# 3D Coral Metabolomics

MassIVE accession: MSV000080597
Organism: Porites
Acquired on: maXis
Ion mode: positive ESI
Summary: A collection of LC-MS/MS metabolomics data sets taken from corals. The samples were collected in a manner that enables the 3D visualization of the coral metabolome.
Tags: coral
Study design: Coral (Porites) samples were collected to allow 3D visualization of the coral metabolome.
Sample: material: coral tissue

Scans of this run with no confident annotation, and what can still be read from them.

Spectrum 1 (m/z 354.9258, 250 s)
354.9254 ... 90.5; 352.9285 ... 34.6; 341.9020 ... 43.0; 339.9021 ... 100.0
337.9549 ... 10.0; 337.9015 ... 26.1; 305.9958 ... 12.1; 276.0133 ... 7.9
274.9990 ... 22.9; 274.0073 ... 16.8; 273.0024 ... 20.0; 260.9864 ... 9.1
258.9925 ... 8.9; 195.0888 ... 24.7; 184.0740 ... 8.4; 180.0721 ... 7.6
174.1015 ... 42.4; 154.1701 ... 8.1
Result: Precursor loses NH3 to 337.9015.

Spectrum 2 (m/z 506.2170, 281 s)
462.2246 ... 56.3 <C28H32NO5+ loss of CO2>; 430.2020 ... 60.8 <C27H28NO4+ loss of C2H4O3>; 412.1895 ... 51.7 <C27H26NO3+ loss of C2H6O4>; 402.2051 ... 40.2 <C26H28NO3+>
362.1323 ... 50.2; 361.1291 ... 100.0 <C19H21O7+>; 344.1292 ... 73.9 <C22H18NO3+>; 332.1316 ... 79.0
294.0786 ... 39.9; 281.0677 ... 49.0; 280.0585 ... 75.3; 278.0817 ... 48.2 <C17H12NO3+>
277.0726 ... 53.4; 266.0800 ... 59.1 <C16H12NO3+>; 265.0722 ... 41.9 <C13H13O6+>; 252.0644 ... 41.1 <C15H10NO3+>
250.0844 ... 44.6; 248.0683 ... 58.2
Result: Best ion formula, uncertain: C29H32NO7+. Estimated probability 0.61.

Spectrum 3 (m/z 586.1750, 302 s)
567.4066 ... 4.8; 566.4055 ... 16.6; 548.3971 ... 3.9; 389.2286 ... 4.7
388.1901 ... 5.6; 371.1371 ... 4.2; 332.2516 ... 4.3; 330.2070 ... 4.2 <C20H28NO3+>
318.0403 ... 4.0; 295.1894 ... 19.0; 294.1850 ... 100.0 <C20H24NO+>; 266.1883 ... 11.9
236.1495 ... 12.5 <C10H22NO5+>; 226.1188 ... 6.7; 225.1064 ... 4.9; 184.0762 ... 4.3 <C12H10NO+>
158.0581 ... 3.9; 135.0774 ... 4.3
Result: Best ion formula, uncertain: C25H32NO15+. Estimated probability 0.57.

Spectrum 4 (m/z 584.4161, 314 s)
582.2683 ... 12.7; 568.4150 ... 11.7; 567.4095 ... 29.4; 566.4034 ... 100.0 <C32H56NO7+ loss of H2O>
562.4039 ... 5.7; 548.4312 ... 8.2; 548.3910 ... 6.5 <C32H54NO6+ loss of 2 H2O>; 538.2452 ... 6.7
426.1530 ... 6.2; 332.2716 ... 7.6; 326.2101 ... 7.2; 296.1978 ... 7.9
294.1824 ... 10.8; 237.1531 ... 8.8; 236.1489 ... 45.4 <C10H22NO5+>; 201.0595 ... 5.7 <C5H13O8+>
167.0728 ... 5.9; 106.0645 ... 6.0 <C7H8N+>
Result: Best ion formula, uncertain: C32H58NO8+. Estimated probability 0.68.

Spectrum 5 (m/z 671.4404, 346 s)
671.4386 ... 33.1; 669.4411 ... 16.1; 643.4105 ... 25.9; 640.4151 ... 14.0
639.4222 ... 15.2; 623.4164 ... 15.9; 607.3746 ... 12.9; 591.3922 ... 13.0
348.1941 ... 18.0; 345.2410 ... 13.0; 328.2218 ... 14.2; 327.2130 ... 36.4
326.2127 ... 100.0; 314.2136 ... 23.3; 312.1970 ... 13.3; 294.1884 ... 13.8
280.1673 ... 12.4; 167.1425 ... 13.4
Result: Precursor loses C2H4 to 643.4105.

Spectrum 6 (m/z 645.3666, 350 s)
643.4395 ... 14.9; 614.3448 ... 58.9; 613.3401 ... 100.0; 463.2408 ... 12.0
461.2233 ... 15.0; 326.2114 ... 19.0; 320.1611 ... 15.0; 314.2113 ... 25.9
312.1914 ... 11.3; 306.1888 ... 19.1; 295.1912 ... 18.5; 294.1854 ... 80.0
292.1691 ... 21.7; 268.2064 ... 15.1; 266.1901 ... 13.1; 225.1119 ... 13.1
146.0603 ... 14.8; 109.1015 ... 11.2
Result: Precursor loses CH4O to 613.3401. Small ions: 109.1015 C8H13+.

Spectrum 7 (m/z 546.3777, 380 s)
546.3763 ... 36.3 <C32H52NO6+ (precursor)>; 528.3622 ... 9.8; 485.2830 ... 9.0; 440.2900 ... 7.0
424.2386 ... 6.6; 422.2246 ... 6.7; 402.2139 ... 8.2; 343.2325 ... 7.3
311.0140 ... 7.7; 294.1839 ... 6.8 <C20H24NO+>; 237.1501 ... 22.7 <C14H21O3+>; 236.1498 ... 100.0 <C10H22NO5+>
226.1214 ... 10.7 <C15H16NO+>; 162.1146 ... 6.8; 130.0492 ... 6.9 <C5H8NO3+>; 113.0547 ... 6.7
105.0657 ... 10.7; 91.0531 ... 6.5 <C7H7+>
Result: Tentatively the lipid LDGTS 22:6 (C32H51NO6, [M+H]+). Estimated probability 0.58.

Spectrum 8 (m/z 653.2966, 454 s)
653.2972 ... 74.6 <C37H41N4O7+ (precursor)>; 622.2747 ... 7.8; 621.2718 ... 19.9 <C36H37N4O6+ loss of CH4O>; 594.2816 ... 22.0
593.2753 ... 9.1 <C35H37N4O5+ loss of C2H4O2>; 580.2638 ... 32.1; 579.2607 ... 100.0 <C34H35N4O5+ loss of C3H6O2>; 566.2510 ... 11.4 <C35H36NO6+ loss of C2H5N3O>
561.2386 ... 7.7; 536.2716 ... 7.9; 535.2678 ... 21.5; 503.2476 ... 12.9
481.2626 ... 7.8; 465.2307 ... 12.1; 448.2677 ... 7.3; 296.2039 ... 7.3
147.1163 ... 7.5 <C11H15+>; 118.0613 ... 8.1 <C3H8N3O2+>
Result: C37H41N4O7+; most likely C37H40N4O7 as [M+H]+. No structure assigned. Estimated probability 0.72.
Structure candidates for C37H40N4O7 [M+H]+, most likely first: 12% C=Cc1c2[nH]c(c1C)C=C1N=C(C(=C(O)C(=O)OC)C3=NC(=CC4=NC(=C2)C(C)=C4CC)C(C)=C3C(=O)OC)C(CCC(=O)OC)C1C; 88% not listed

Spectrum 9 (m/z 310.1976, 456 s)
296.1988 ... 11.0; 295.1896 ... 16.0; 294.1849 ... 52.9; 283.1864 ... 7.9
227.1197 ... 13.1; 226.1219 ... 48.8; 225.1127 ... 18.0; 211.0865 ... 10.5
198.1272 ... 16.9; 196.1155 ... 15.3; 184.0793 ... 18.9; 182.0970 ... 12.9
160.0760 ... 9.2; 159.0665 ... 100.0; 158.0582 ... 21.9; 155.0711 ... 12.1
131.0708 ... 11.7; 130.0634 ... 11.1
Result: Not annotated.

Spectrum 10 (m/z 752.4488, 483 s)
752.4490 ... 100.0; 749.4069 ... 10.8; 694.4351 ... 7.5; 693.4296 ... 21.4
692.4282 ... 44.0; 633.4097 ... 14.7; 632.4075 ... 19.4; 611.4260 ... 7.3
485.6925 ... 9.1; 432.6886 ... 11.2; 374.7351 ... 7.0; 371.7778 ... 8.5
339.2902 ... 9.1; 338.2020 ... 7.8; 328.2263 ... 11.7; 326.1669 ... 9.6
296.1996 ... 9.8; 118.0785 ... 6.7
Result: Precursor loses C2H4O2 to 692.4282, C2H8NO4P to 611.4260.

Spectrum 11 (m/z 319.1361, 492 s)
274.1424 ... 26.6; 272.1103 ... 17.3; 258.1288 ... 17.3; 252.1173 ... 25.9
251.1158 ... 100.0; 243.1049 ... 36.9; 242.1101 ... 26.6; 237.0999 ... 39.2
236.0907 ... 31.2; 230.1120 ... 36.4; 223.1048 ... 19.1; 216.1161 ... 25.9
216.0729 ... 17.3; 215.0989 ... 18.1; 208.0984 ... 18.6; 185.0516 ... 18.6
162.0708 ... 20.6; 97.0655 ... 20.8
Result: Small ions: 97.0655 C6H9O+.

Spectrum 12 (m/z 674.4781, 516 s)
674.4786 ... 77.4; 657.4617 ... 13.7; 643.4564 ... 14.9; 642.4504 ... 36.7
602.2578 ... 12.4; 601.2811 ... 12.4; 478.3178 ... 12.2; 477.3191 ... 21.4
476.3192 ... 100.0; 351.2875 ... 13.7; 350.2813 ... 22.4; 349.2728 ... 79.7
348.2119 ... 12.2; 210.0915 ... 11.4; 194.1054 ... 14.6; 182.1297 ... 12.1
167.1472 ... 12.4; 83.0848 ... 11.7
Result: Precursor loses CH4O to 642.4504. Small ions: 83.0848 C6H11+.

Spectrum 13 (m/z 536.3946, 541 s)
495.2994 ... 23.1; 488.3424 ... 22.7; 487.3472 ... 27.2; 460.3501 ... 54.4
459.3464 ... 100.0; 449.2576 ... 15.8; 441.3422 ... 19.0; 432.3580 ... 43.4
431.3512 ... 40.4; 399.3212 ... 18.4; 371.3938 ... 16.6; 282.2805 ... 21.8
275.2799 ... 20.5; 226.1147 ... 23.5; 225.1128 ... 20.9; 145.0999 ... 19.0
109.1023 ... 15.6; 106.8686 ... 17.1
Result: Best ion formula, uncertain: C31H54NO6+.

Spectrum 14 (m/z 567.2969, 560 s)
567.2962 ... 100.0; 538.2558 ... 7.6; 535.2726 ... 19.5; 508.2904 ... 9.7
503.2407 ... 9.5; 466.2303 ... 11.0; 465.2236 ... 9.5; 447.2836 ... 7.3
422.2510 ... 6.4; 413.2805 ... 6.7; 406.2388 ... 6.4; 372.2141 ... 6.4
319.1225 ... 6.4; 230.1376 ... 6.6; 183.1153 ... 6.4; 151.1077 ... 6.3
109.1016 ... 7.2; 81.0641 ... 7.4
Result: Precursor loses CH4O to 535.2726. Small ions: 109.1016 C8H13+.
